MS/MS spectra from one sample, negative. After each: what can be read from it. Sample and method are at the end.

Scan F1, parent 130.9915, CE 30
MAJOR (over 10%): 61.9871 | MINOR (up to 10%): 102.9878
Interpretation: Reads as inorganic or metal-containing ion. A better scan would help confirm this. Confidence 0.72. RT 4.0 min.

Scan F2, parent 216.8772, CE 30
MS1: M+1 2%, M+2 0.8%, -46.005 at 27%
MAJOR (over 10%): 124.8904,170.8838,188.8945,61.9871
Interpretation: Reads as inorganic or metal-containing ion. Confidence 0.80. RT 4.0 min.

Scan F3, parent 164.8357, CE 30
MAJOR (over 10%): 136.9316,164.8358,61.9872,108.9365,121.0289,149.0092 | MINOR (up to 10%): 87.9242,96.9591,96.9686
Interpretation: Reads as inorganic or metal-containing ion. Confidence 0.80. The spectrum may be mixed. RT 4.1 min.

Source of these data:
Sample origin: Homo sapiens
Instrument: Thermo Q Exactive Orbitrap
Method: negative mode, reversed phase
Time: 24 h
Material: cultured cells
Strain: 5637 bladder cancer cell line
This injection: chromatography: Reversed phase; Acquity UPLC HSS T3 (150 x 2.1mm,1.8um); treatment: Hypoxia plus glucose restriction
Study: Multilevel Plasticity and Altered Glycosylation Drive Aggressiveness in Hypoxic and Glucose-Deprived Bladder Cancer Cells
Repository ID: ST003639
